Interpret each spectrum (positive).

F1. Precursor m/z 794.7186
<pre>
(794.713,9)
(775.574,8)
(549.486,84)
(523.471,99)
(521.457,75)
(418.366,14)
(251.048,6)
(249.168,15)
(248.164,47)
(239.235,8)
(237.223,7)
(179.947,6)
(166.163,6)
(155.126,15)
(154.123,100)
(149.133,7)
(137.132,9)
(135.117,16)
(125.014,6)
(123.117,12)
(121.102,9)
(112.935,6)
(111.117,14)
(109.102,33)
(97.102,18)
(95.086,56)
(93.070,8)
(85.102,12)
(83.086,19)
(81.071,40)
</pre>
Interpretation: Low-mass fragments fit 149.133 C11H17+, 137.132 C10H17+, 135.117 C10H15+, 123.117 C9H15+, 121.102 C9H13+, 111.117 C8H15+, 109.102 C8H13+, 97.102 C7H13+, 95.086 C7H11+, 93.070 C7H9+, 85.102 C6H13+, 83.086 C6H11+, 81.071 C6H9+. RT = 7.0 min

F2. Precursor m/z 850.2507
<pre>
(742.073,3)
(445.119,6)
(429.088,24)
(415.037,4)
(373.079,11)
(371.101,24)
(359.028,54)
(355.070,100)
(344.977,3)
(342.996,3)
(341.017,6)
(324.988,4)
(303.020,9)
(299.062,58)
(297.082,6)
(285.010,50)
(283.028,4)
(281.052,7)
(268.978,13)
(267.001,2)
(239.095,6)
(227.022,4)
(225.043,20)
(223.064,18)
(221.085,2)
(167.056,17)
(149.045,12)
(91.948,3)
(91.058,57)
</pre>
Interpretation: Reads as siloxane background ion. Confidence 0.95. RT = 7.0 min

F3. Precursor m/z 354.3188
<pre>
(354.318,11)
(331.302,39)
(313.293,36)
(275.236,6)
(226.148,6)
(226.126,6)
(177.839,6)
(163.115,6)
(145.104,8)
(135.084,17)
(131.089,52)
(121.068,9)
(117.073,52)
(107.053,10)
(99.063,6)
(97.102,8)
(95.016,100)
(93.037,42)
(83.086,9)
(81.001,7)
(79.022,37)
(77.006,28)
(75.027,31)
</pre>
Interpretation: Low-mass fragments fit 97.102 C7H13+, 83.086 C6H11+. RT = 7.2 min

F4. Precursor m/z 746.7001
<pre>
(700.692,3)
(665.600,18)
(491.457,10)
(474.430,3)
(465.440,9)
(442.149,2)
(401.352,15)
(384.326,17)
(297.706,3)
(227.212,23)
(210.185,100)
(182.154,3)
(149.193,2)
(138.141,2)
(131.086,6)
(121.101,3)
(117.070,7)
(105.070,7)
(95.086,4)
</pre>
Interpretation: Low-mass fragments fit 131.086 C10H11+, 117.070 C9H9+, 105.070 C8H9+. RT = 7.2 min

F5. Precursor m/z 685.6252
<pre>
(667.616,22) <C44H79N2O2+ (loss of H2O)>
(519.362,3)
(504.194,3)
(403.368,24) <C26H47N2O+>
(401.353,35) <C26H45N2O+>
(386.341,100) <C26H44NO+>
(384.326,60) <C26H42NO+>
(367.299,4)
(355.299,9) <C25H39O+>
(313.090,4)
(215.180,4)
(145.101,5) <C11H13+>
(142.160,3)
(131.086,16) <C10H11+>
(122.097,8) <C8H12N+>
(117.070,16) <C9H9+>
(105.070,93) <C8H9+>
(94.942,3)
(83.086,4)
(81.071,4)
</pre>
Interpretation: Ion C44H81N2O3+, likely [M+H]+ of C44H80N2O3; structure open. Class: Fatty Acyls. Confidence 0.83. RT = 7.4 min.
Candidates for C44H80N2O3 [M+H]+, with the chance of each: CCCCCCCCCCCCCCCCCC(=O)NCc1cccc(CNC(=O)CCCCCCCCCCC(O)CCCCCC)c1, p=0.30; something else, p=0.70

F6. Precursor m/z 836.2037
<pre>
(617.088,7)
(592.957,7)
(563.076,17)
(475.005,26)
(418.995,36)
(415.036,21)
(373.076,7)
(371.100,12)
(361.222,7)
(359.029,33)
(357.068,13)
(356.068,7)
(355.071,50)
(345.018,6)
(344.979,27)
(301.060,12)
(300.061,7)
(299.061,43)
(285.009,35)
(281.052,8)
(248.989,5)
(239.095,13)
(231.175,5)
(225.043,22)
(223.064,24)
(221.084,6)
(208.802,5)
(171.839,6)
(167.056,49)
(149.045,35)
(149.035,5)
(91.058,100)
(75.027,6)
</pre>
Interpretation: Reads as siloxane background ion. Confidence 0.95. RT = 7.6 min

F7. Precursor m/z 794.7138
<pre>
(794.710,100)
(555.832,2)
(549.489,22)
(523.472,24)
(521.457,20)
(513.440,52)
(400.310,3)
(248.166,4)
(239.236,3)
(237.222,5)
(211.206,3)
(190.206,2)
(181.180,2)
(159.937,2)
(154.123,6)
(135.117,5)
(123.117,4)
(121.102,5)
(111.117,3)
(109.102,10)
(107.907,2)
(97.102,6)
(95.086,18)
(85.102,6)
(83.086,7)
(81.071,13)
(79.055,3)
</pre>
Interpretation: Low-mass fragments fit 135.117 C10H15+, 123.117 C9H15+, 121.102 C9H13+, 111.117 C8H15+, 109.102 C8H13+, 97.102 C7H13+, 95.086 C7H11+, 85.102 C6H13+, 83.086 C6H11+, 81.071 C6H9+, 79.055 C6H7+. RT = 7.9 min

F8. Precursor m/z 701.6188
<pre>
(665.599,50) <C44H77N2O2+ (loss of 2 H2O)>
(665.488,3)
(557.099,2)
(401.353,67) <C26H45N2O+>
(384.326,100) <C26H42NO+>
(367.299,7) <C26H39O+>
(355.298,16) <C20H39N2O3+>
(300.061,2)
(299.063,3)
(239.095,3)
(226.044,3)
(225.043,5)
(201.163,3)
(195.119,4)
(187.149,4) <C14H19+>
(185.133,2)
(173.133,4)
(171.118,2)
(167.056,2)
(159.117,4) <C12H15+>
(157.101,4)
(156.139,4) <C9H18NO+>
(155.086,2)
(149.045,2)
(145.101,10) <C11H13+>
(143.086,4) <C11H11+>
(138.128,5) <C9H16N+>
(131.086,29) <C10H11+>
(129.070,3)
(122.097,5) <C8H12N+>
(120.081,2)
(117.070,20) <C9H9+>
(105.070,38) <C8H9+>
(95.086,4)
(91.058,2)
(81.070,4)
</pre>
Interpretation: Tentatively CCCCCCC(O)CCCCCCCCCCC(=O)NCc1cccc(CNC(=O)CCCCCCCCCCC(O)CCCCCC)c1 or a related isomer (C44H80N2O4, [M+H]+). Class: Fatty Acyls. Confidence 0.52. RT = 8.0 min.
Candidates for C44H80N2O4 [M+H]+, with the chance of each: CCCCCCC(O)CCCCCCCCCCC(=O)NCc1cccc(CNC(=O)CCCCCCCCCCC(O)CCCCCC)c1, p=0.52; something else, p=0.48

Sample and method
MS platform: Q Exactive
Preparation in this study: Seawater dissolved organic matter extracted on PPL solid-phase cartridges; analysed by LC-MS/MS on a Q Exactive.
Run type: pooled QC
Project: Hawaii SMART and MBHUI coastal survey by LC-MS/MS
Keywords: DOM, Hawaii, Non-targeted LC-MS/MS
Accession: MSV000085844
